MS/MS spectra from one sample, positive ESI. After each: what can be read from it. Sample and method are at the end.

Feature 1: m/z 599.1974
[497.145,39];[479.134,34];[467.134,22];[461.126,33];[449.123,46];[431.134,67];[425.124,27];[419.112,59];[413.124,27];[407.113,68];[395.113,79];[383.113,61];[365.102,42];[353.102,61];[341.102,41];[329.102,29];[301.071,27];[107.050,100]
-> [M+H]+ of C27H34O15; best candidate, uncertain: Phloretin + C-Hex, C-Hex, O=C(CCc1ccc(O)cc1)c1c(O)c(C2OC(CO)C(O)C(O)C2O)c(O)c(C2OC(CO)C(O)C(O)C2O)c1O. Likely class: Linear 1,3-diarylpropanoids. Estimated probability 0.52. tR 262 s.
Assigned peaks: 497.145 = C26H25O10+ (CH10O5 lost); 479.134 = C26H23O9+ (CH12O6 lost); 467.134 = C25H23O9+ (C2H12O6 lost); 449.123 = C25H21O8+ (C2H14O7 lost); 431.134 = C22H23O9+ (C5H12O6 lost); 419.112 = C24H19O7+ (C3H16O8 lost); 341.102 = C19H17O6+; 329.102 = C18H17O6+; 301.071 = C16H13O6+; 107.050 = C7H7O+
Chance of each structure for C27H34O15 [M+H]+: Phloretin + C-Hex, C-Hex, O=C(CCc1ccc(O)cc1)c1c(O)c(C2OC(CO)C(O)C(O)C2O)c(O)c(C2OC(CO)C(O)C(O)C2O)c1O: 0.52; O=C(CCc1cc(C2OC(CO)C(O)C(O)C2O)c(O)c(C2OC(CO)C(O)C(O)C2O)c1)c1c(O)cc(O)cc1O: 0.03; something else: 0.45

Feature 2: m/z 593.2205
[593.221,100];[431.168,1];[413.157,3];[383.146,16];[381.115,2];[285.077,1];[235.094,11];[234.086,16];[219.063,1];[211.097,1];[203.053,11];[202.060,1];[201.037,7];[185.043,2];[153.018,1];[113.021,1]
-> Tentatively Rourinoside, COc1cc(C(OC2OC(CO)C(O)C(O)C2O)C(CO)Oc2c(OC)cc(CCCO)cc2OC)ccc1O or a related isomer (C27H38O13, [M+Na]+). Likely class: Lignan glycosides. Estimated probability 0.52. tR 266 s.
Assigned peaks: 593.221 = C27H38NaO13+ precursor; 431.168 = C21H28NaO8+ (C6H10O5 lost); 413.157 = C21H26NaO7+ (C6H12O6 lost); 383.146 = C20H24NaO6+; 381.115 = C16H22NaO9+; 285.077 = C16H13O5+; 235.094 = C11H16NaO4+; 234.086 = C11H15NaO4+•; 211.097 = C11H15O4+; 203.053 = C6H12NaO6+; 201.037 = C6H10NaO6+; 185.043 = C6H10NaO5+; 113.021 = C3H6NaO3+
Chance of each structure for C27H38O13 [M+Na]+: Rourinoside, COc1cc(C(OC2OC(CO)C(O)C(O)C2O)C(CO)Oc2c(OC)cc(CCCO)cc2OC)ccc1O: 0.42; something else: 0.58

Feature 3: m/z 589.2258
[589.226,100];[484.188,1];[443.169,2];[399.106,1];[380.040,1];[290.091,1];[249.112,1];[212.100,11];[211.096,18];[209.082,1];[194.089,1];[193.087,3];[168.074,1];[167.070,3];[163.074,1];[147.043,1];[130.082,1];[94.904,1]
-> C25H42KO13+; most likely C25H42O13 as [M+K]+. No structure assigned. Another ion of the same compound would help confirm this. Estimated probability 0.73. tR 267 s.
Assigned peaks: 589.226 = C25H42KO13+ precursor; 443.169 = C19H32KO9+ (C6H10O4 lost); 399.106 = C16H24KO9+ (C9H18O4 lost); 249.112 = C14H17O4+; 211.096 = C11H15O4+; 209.082 = C11H13O4+; 193.087 = C11H13O3+; 167.070 = C9H11O3+

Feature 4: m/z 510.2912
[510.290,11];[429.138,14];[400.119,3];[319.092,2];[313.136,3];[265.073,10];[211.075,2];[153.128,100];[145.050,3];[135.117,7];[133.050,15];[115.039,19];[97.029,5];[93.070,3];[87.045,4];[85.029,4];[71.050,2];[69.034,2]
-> Best ion formula, uncertain: C23H44NO11+. Estimated probability 0.61. tR 271 s.
Assigned peaks: 510.290 = C23H44NO11+ precursor; 153.128 = C10H17O+; 135.117 = C10H15+; 133.050 = C5H9O4+; 115.039 = C5H7O3+; 97.029 = C5H5O2+; 85.029 = C4H5O2+

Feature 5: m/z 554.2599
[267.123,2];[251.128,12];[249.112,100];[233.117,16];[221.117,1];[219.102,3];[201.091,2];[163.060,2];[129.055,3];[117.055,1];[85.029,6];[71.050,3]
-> Tentatively COc1cc(C2c3c(cc(OC)c(O)c3OC)CC(CO)C2COC2OC(C)C(O)C(O)C2O)ccc1O or a related isomer (C27H36O11, [M+NH4]+). Likely class: Lignan glycosides. Estimated probability 0.52. tR 273 s.
Assigned peaks: 251.128 = C14H19O4+; 249.112 = C14H17O4+; 233.117 = C14H17O3+; 85.029 = C4H5O2+

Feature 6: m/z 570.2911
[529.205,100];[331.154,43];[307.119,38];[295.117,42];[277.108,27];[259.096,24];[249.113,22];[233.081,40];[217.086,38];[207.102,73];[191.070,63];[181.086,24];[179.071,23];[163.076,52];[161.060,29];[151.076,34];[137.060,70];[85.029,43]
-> C28H44NO11+; most likely C28H40O11 as [M+NH4]+. No structure assigned. Estimated probability 0.90. tR 274 s.
Assigned peaks: 331.154 = C19H23O5+; 307.119 = C16H19O6+; 295.117 = C15H19O6+; 277.108 = C15H17O5+; 259.096 = C15H15O4+; 249.113 = C14H17O4+; 233.081 = C13H13O4+; 217.086 = C13H13O3+; 207.102 = C12H15O3+; 191.070 = C11H11O3+; 181.086 = C10H13O3+; 179.071 = C10H11O3+; 163.076 = C10H11O2+; 161.060 = C10H9O2+; 151.076 = C9H11O2+; 137.060 = C8H9O2+; 85.029 = C4H5O2+

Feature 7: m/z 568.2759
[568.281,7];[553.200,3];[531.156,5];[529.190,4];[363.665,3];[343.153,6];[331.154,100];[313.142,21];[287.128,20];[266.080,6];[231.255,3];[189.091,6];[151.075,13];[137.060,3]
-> C28H42NO11+; most likely C28H38O11 as [M+NH4]+. No structure assigned. Estimated probability 0.90. tR 278 s.
Assigned peaks: 568.281 = C28H42NO11+ precursor; 343.153 = C20H23O5+; 331.154 = C19H23O5+; 313.142 = C19H21O4+; 287.128 = C17H19O4+; 266.080 = C16H12NO3+; 189.091 = C12H13O2+; 151.075 = C9H11O2+

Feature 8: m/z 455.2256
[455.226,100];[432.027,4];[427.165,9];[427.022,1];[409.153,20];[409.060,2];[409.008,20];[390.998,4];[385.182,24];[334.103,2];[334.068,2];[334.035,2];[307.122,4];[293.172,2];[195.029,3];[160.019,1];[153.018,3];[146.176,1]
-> Ion formula C21H36NaO9+; adduct and structure open. This scan alone may not settle the call. tR 285 s.

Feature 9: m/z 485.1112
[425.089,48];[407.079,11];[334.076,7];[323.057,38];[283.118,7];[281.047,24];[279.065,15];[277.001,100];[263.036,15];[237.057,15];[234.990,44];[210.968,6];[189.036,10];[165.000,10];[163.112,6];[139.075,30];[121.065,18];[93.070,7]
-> Neutral losses: C2H4O2 to 425.089, C6H10O5 to 323.057. Fragments with one fitting formula: 121.065 C8H9O+, 93.070 C7H9+. tR 287 s.

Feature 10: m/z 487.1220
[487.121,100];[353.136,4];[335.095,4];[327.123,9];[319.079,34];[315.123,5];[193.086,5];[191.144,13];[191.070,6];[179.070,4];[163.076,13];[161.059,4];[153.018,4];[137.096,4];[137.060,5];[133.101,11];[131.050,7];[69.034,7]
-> C22H24NaO11+; most likely C22H24O11 as [M+Na]+. No structure assigned. This scan alone may not settle the call. Estimated probability 0.76. tR 288 s.
Assigned peaks: 487.121 = C22H24NaO11+ precursor; 353.136 = C19H22NaO5+ (C3H2O6 lost); 327.123 = C19H19O5+ (C3H5NaO6 lost); 319.079 = C14H16NaO7+ (C8H8O4 lost); 315.123 = C18H19O5+ (C4H5NaO6 lost); 193.086 = C11H13O3+; 191.144 = C13H19O+; 191.070 = C11H11O3+; 179.070 = C10H11O3+; 163.076 = C10H11O2+; 161.059 = C10H9O2+; 153.018 = C7H5O4+; 137.096 = C9H13O+; 137.060 = C8H9O2+; 133.101 = C10H13+; 131.050 = C9H7O+; 69.034 = C4H5O+
Chance of each structure for C22H24O11 [M+Na]+: COc1cc(C=CC(=O)OCC2OC(Oc3c(C)occc3=O)C(O)C(O)C2O)ccc1O: 0.42; something else: 0.58

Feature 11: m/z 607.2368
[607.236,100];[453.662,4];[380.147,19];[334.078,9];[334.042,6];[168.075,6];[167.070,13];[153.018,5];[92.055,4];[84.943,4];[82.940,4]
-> Best ion formula, uncertain: C30H39O13+. This scan alone may not settle the call. Estimated probability 0.80. tR 288 s.
Assigned peaks: 607.236 = C30H39O13+ precursor; 380.147 = C19H24O8+•; 167.070 = C9H11O3+; 153.018 = C7H5O4+

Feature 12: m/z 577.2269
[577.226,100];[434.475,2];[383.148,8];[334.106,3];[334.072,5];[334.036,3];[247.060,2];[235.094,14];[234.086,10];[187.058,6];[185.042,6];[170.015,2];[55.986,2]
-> Best ion formula, uncertain: C29H37O12+. This scan alone may not settle the call. tR 289 s.

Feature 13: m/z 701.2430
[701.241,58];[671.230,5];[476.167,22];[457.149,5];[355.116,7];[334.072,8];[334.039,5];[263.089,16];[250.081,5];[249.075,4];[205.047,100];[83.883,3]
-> Best ion formula, uncertain: C33H42NaO15+. Estimated probability 0.73. tR 289 s.
Assigned peaks: 701.241 = C33H42NaO15+ precursor; 671.230 = C32H40NaO14+ (CH2O lost); 263.089 = C12H16NaO5+; 249.075 = C11H14NaO5+; 205.047 = C9H10NaO4+

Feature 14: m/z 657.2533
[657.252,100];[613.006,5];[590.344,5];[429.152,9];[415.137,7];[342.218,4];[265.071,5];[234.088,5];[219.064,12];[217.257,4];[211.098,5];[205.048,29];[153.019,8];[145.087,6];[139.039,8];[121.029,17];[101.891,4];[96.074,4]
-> Best ion formula, uncertain: C32H42NaO13+. This scan alone may not settle the call. Estimated probability 0.67. tR 291 s.
Assigned peaks: 657.252 = C32H42NaO13+ precursor; 429.152 = C21H26NaO8+; 415.137 = C20H24NaO8+; 265.071 = C13H13O6+; 234.088 = C13H14O4+•; 219.064 = C10H12NaO4+; 211.098 = C11H15O4+; 205.048 = C9H10NaO4+; 153.019 = C7H5O4+; 145.087 = C7H13O3+; 139.039 = C7H7O3+; 121.029 = C7H5O2+
Chance of each structure for C32H42O13 [M+Na]+: CC(=O)OC1CC(C)(O)C23CC(C(OC(=O)C(C)(C)O)C(OC(C)=O)C2(COC(=O)c2ccccc2)C1OC(C)=O)C(C)(C)O3: 0.29; COC(=O)C1C(OC(C)=O)CC(C)(O)C23CC(C(OC(=O)C(C)(C)O)C(OC(C)=O)C12COC(=O)c1ccccc1)C(C)(C)O3: 0.04; something else: 0.67

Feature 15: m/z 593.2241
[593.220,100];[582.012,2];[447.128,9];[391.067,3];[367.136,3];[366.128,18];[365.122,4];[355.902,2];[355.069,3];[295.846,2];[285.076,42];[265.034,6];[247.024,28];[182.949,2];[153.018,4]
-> C29H37O13+; most likely C29H36O13 as [M+H]+. No structure assigned. This scan alone may not settle the call. Estimated probability 0.83. tR 291 s.
Assigned peaks: 593.220 = C29H37O13+ precursor; 447.128 = C22H23O10+ (C7H14O3 lost); 391.067 = C18H15O10+; 365.122 = C18H21O8+; 285.076 = C16H13O5+; 265.034 = C12H9O7+; 247.024 = C12H7O6+; 153.018 = C7H5O4+

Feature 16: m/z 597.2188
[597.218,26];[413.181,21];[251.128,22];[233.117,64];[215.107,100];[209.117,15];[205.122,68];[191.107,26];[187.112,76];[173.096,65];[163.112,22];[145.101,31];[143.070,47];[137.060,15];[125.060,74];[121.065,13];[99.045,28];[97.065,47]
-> C28H37O14+; most likely C28H36O14 as [M+H]+. No structure assigned. This scan alone may not settle the call. Estimated probability 0.77. tR 292 s.
Assigned peaks: 597.218 = C28H37O14+ precursor; 413.181 = C20H29O9+ (C8H8O5 lost); 251.128 = C14H19O4+; 233.117 = C14H17O3+; 215.107 = C14H15O2+; 209.117 = C12H17O3+; 205.122 = C13H17O2+; 191.107 = C12H15O2+; 187.112 = C13H15O+; 173.096 = C12H13O+; 163.112 = C11H15O+; 145.101 = C11H13+; 143.070 = C7H11O3+; 137.060 = C8H9O2+; 125.060 = C7H9O2+; 121.065 = C8H9O+; 99.045 = C5H7O2+; 97.065 = C6H9O+

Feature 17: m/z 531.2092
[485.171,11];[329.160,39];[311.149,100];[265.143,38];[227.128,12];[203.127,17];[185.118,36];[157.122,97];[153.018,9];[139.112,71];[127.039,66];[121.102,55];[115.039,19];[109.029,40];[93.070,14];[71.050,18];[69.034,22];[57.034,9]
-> Candidate ion formulas, none certain: C24H35O13+ (score 0.52, explains 97%). Top candidate: [M+H]+ of C24H34O13. Under C24H35O13+: peaks explained: 329.160 C16H25O7+, 311.149 C16H23O6+, 265.143 C15H21O4+, 227.128 C12H19O4+, 203.127 C10H19O4+, 185.118 C10H17O3+, 157.122 C9H17O2+, 153.018 C7H5O4+, 139.112 C9H15O+, 127.039 C6H7O3+, 121.102 C9H13+, 115.039 C5H7O3+, 109.029 C6H5O2+, 93.070 C7H9+, 71.050 C4H7O+, 69.034 C4H5O+, 57.034 C3H5O+. tR 296 s.

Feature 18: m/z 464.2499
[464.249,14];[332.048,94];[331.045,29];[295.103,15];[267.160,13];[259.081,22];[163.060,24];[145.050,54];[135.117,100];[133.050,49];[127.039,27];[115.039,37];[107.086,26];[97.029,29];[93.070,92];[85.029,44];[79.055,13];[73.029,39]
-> Tentatively CC1(C)C2C=C(COC3OC(COC4OCC(O)(CO)C4O)C(O)C(O)C3O)CC1C2 or a related isomer (C21H34O10, [M+NH4]+). Likely class: Prenol lipids. Estimated probability 0.51. tR 297 s.
Assigned peaks: 464.249 = C21H38NO10+ precursor; 295.103 = C11H19O9+ (C10H19NO lost); 267.160 = C15H23O4+ (C6H15NO6 lost); 259.081 = C11H15O7+; 163.060 = C6H11O5+; 145.050 = C6H9O4+; 135.117 = C10H15+; 133.050 = C5H9O4+; 127.039 = C6H7O3+; 115.039 = C5H7O3+; 107.086 = C8H11+; 97.029 = C5H5O2+; 93.070 = C7H9+; 85.029 = C4H5O2+; 79.055 = C6H7+; 73.029 = C3H5O2+
Chance of each structure for C21H34O10 [M+NH4]+: CC1(C)C2CC=C(COC3OC(COC4OCC(O)(CO)C4O)C(O)C(O)C3O)C1C2: 0.07; CC1(C)C2CC=C(COC3OC(COC4OC(CO)C(O)C4O)C(O)C(O)C3O)C1C2: 0.06; CC1(C)C2C=C(COC3OC(COC4OCC(O)(CO)C4O)C(O)C(O)C3O)CC1C2: 0.06; CC1(C)C2CC=C(COC3OC(COC4OCC(O)C(O)C4O)C(O)C(O)C3O)C1C2: 0.05; something else: 0.76

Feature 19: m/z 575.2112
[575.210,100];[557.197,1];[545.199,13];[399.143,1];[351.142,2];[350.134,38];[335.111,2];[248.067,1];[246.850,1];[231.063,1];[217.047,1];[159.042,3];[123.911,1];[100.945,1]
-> Best ion formula, uncertain: C29H35O12+. This scan alone may not settle the call. tR 298 s.

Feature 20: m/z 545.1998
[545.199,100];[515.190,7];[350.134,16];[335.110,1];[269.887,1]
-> Best ion formula, uncertain: C26H34NaO11+. Estimated probability 0.89. tR 299 s.
Assigned peaks: 545.199 = C26H34NaO11+ precursor; 515.190 = C25H32NaO10+ (CH2O lost); 350.134 = C16H23NaO7+•

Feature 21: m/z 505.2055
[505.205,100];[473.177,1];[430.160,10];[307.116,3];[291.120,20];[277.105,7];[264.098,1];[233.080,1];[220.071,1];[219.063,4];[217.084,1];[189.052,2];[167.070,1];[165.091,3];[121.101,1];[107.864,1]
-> C24H34NaO10+; most likely C24H34O10 as [M+Na]+. No structure assigned. Estimated probability 0.77. tR 303 s.
Assigned peaks: 505.205 = C24H34NaO10+ precursor; 430.160 = C21H27NaO8+•; 307.116 = C14H20NaO6+ (C10H14O4 lost); 291.120 = C14H20NaO5+; 277.105 = C13H18NaO5+; 233.080 = C11H14NaO4+; 219.063 = C10H12NaO4+; 217.084 = C11H14NaO3+; 189.052 = C9H10NaO3+; 165.091 = C10H13O2+

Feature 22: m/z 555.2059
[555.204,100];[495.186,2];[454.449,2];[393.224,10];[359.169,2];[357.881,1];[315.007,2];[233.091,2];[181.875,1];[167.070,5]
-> C24H36NaO13+; most likely C24H36O13 as [M+Na]+. No structure assigned. Another ion of the same compound would help confirm this. Estimated probability 0.78. tR 303 s.
Assigned peaks: 555.204 = C24H36NaO13+ precursor; 393.224 = C20H34NaO6+ (C4H2O7 lost); 167.070 = C9H11O3+

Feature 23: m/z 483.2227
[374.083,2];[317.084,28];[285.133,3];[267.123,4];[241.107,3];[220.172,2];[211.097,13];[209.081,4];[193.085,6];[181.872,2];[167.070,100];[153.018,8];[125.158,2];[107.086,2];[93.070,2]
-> Ion formula C24H35O10+; adduct and structure open. This scan alone may not settle the call. Estimated probability 0.93. tR 304 s.
Assigned peaks: 267.123 = C14H19O5+; 211.097 = C11H15O4+; 167.070 = C9H11O3+; 153.018 = C7H5O4+

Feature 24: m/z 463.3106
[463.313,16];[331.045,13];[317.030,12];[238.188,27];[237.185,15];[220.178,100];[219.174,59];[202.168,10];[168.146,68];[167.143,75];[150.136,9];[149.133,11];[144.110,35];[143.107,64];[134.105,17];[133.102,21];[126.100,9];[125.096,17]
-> Best ion formula, uncertain: C23H44NO8+. What was isolated is the M+1 isotope of that ion. tR 304 s.

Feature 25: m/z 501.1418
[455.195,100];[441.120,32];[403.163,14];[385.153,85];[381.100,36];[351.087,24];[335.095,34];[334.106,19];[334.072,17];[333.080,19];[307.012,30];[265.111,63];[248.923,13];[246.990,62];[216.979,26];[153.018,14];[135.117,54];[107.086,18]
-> Neutral losses: C2H4O2 to 441.120. Fragments with one fitting formula: 135.117 C10H15+, 107.086 C8H11+. tR 305 s.

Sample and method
Organism or sample type: Carpinus betulus
Instrument: Orbitrap Fusion
Setting: botanical garden, adult live plants
Material: stem
Project: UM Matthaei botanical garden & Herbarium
Keywords: Plant peptides
